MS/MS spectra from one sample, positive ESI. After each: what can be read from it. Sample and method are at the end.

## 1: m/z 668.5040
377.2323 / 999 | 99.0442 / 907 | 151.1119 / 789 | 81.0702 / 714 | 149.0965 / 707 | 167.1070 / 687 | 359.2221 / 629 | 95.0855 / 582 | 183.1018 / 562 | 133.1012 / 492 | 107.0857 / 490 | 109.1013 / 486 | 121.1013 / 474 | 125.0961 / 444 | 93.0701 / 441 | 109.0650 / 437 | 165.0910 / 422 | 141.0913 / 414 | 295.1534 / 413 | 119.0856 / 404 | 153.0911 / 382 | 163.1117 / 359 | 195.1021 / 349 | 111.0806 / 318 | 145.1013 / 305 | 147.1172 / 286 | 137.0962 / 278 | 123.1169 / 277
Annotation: Best ion formula, uncertain: C36H71NNaO8+. This ion alone may not settle the call. Estimated probability 0.69. Observed at 6.3 min.
Peak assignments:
m/z 81.0702 C6H9+
m/z 93.0701 C7H9+
m/z 95.0855 C7H11+
m/z 99.0442 C5H7O2+
m/z 107.0857 C8H11+
m/z 109.0650 C7H9O+
m/z 109.1013 C8H13+
m/z 111.0806 C7H11O+
m/z 119.0856 C9H11+
m/z 123.1169 C9H15+
m/z 137.0962 C9H13O+
m/z 141.0913 C8H13O2+
m/z 145.1013 C11H13+
m/z 147.1172 C11H15+
m/z 149.0965 C10H13O+
m/z 151.1119 C10H15O+
m/z 153.0911 C9H13O2+
m/z 163.1117 C11H15O+
m/z 165.0910 C10H13O2+
m/z 167.1070 C10H15O2+
m/z 183.1018 C10H15O3+
m/z 195.1021 C11H15O3+
m/z 359.2221 C22H31O4+

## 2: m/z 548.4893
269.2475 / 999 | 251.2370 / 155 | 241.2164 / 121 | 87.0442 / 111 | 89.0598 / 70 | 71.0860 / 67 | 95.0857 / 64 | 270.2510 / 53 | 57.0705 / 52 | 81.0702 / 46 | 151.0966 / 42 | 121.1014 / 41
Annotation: Candidate ion formulas, none certain: C31H66NO6+, score 0.60. The first would be C31H62O6 as [M+NH4]+. Assuming C31H66NO6+: assigned ions: 269.2475 C17H33O2+, 251.2370 C17H31O+, 241.2164 C15H29O2+, 151.0966 C6H15O4+, 95.0857 C7H11+, 87.0442 C4H7O2+, 81.0702 C6H9+, 71.0860 C5H11+, 57.0705 C4H9+. Observed at 6.3 min.

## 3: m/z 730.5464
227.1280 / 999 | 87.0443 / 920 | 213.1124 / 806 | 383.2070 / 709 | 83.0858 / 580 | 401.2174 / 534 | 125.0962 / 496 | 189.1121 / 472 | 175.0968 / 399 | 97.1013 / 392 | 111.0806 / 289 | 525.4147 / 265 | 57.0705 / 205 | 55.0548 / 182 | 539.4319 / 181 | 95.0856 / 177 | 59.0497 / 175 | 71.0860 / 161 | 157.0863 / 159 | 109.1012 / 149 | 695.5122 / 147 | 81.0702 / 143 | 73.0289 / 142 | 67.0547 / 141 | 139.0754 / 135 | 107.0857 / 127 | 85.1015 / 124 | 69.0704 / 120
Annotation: Precursor loses H2O + NH3 to 695.5122. Candidate ion formulas, none certain: C40H76NO10+, score 0.59. Assuming C40H76NO10+: fragments: 695.5122 C40H71O9+, 539.4319 C32H59O6+, 525.4147 C31H57O6+, 401.2174 C20H33O8+, 383.2070 C20H31O7+, 227.1280 C12H19O4+, 213.1124 C11H17O4+, 189.1121 C9H17O4+, 175.0968 C8H15O4+, 157.0863 C8H13O3+, 139.0754 C8H11O2+, 111.0806 C7H11O+, 109.1012 C8H13+, 107.0857 C8H11+, 97.1013 C7H13+, 95.0856 C7H11+, 87.0443 C4H7O2+, 85.1015 C6H13+, 83.0858 C6H11+, 81.0702 C6H9+, 73.0289 C3H5O2+, 71.0860 C5H11+, 69.0704 C5H9+, 67.0547 C5H7+, 59.0497 C3H7O+, 57.0705 C4H9+, 55.0548 C4H7+. Observed at 6.3 min.

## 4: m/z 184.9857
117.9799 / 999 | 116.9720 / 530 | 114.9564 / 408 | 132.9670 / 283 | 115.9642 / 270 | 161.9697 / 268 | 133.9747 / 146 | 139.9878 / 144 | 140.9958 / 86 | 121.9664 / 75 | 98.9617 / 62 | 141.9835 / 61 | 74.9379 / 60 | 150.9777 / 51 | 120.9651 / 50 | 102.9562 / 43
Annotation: Reads as inorganic or metal-containing ion. Estimated probability 0.80. Observed at 6.3 min.

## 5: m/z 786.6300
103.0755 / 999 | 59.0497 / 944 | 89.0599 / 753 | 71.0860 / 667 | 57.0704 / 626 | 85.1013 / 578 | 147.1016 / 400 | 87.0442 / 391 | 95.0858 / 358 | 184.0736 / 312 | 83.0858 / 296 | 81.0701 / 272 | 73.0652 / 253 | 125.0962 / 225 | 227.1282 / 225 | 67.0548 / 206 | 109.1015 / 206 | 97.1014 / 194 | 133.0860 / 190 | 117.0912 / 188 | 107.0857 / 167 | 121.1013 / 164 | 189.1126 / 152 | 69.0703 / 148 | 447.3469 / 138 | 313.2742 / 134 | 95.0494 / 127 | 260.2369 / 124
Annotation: Small ions: 109.1015 C8H13+, 107.0857 C8H11+, 97.1014 C7H13+, 95.0858 C7H11+, 89.0599 C4H9O2+, 87.0442 C4H7O2+, 85.1013 C6H13+, 83.0858 C6H11+, 81.0701 C6H9+, 73.0652 C4H9O+, 71.0860 C5H11+, 69.0703 C5H9+, 67.0548 C5H7+, 59.0497 C3H7O+, 57.0704 C4H9+. Observed at 6.3 min.

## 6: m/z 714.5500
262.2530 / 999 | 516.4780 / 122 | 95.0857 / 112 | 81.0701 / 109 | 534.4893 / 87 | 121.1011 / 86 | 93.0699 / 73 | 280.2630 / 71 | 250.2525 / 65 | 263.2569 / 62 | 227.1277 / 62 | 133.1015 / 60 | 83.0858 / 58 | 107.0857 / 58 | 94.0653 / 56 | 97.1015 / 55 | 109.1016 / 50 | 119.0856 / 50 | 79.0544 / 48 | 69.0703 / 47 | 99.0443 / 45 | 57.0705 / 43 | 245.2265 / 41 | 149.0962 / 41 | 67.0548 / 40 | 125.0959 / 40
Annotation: Tentatively the lipid HexCer 34:2;O3 (C40H75NO9, [M+H]+). Estimated probability 0.65. Observed at 6.3 min.
Peak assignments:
m/z 57.0705 C4H9+
m/z 67.0548 C5H7+
m/z 69.0703 C5H9+
m/z 79.0544 C6H7+
m/z 81.0701 C6H9+
m/z 83.0858 C6H11+
m/z 93.0699 C7H9+
m/z 94.0653 C6H8N+
m/z 95.0857 C7H11+
m/z 97.1015 C7H13+
m/z 99.0443 C5H7O2+
m/z 107.0857 C8H11+
m/z 109.1016 C8H13+
m/z 119.0856 C9H11+
m/z 149.0962 C10H13O+
m/z 227.1277 C12H19O4+
m/z 245.2265 C18H29+
m/z 250.2525 C17H32N+
m/z 262.2530 C18H32N+
m/z 280.2630 C18H34NO+
m/z 516.4780 C34H62NO2+ (loss of C6H14O7)
m/z 534.4893 C34H64NO3+ (loss of C6H12O6)

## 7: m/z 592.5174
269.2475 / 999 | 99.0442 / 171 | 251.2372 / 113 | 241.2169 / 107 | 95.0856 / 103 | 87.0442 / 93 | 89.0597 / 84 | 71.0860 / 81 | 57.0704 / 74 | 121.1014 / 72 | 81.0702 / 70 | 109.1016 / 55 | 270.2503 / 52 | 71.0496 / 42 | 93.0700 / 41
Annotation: Best ion formula, uncertain: C33H70NO7+. This ion alone may not settle the call. Estimated probability 0.55. Observed at 6.3 min.
Peak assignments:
m/z 57.0704 C4H9+
m/z 71.0496 C4H7O+
m/z 71.0860 C5H11+
m/z 81.0702 C6H9+
m/z 87.0442 C4H7O2+
m/z 93.0700 C7H9+
m/z 95.0856 C7H11+
m/z 99.0442 C5H7O2+
m/z 109.1016 C8H13+
m/z 241.2169 C15H29O2+
m/z 251.2372 C17H31O+
m/z 269.2475 C17H33O2+

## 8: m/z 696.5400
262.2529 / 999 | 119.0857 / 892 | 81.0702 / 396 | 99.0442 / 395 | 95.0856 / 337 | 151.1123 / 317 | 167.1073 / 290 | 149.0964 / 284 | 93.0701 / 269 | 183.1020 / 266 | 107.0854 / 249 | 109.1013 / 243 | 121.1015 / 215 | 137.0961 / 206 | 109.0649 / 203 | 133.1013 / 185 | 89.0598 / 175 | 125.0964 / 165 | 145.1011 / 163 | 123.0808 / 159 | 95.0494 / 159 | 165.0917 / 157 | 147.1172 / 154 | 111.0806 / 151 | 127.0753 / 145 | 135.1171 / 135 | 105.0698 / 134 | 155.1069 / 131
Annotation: Best ion formula, uncertain: C40H74NO8+. This scan alone may not settle the call. Estimated probability 0.73. Observed at 6.3 min.
Peak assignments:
m/z 81.0702 C6H9+
m/z 93.0701 C7H9+
m/z 95.0494 C6H7O+
m/z 95.0856 C7H11+
m/z 99.0442 C5H7O2+
m/z 105.0698 C8H9+
m/z 107.0854 C8H11+
m/z 109.0649 C7H9O+
m/z 109.1013 C8H13+
m/z 111.0806 C7H11O+
m/z 119.0857 C9H11+
m/z 127.0753 C7H11O2+
m/z 135.1171 C10H15+
m/z 137.0961 C9H13O+
m/z 145.1011 C11H13+
m/z 147.1172 C11H15+
m/z 149.0964 C10H13O+
m/z 151.1123 C10H15O+
m/z 155.1069 C9H15O2+
m/z 165.0917 C10H13O2+
m/z 167.1073 C10H15O2+
m/z 183.1020 C10H15O3+
m/z 262.2529 C18H32N+

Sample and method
Source: Homo sapiens
Acquired on: Q Exactive
Method: C18 positive ESI, Q Exactive
Clinical group: healthy
Material: oral cavity
Extract: ethanol-water (9:1)
Title: Amerindians UrbanizationGradient
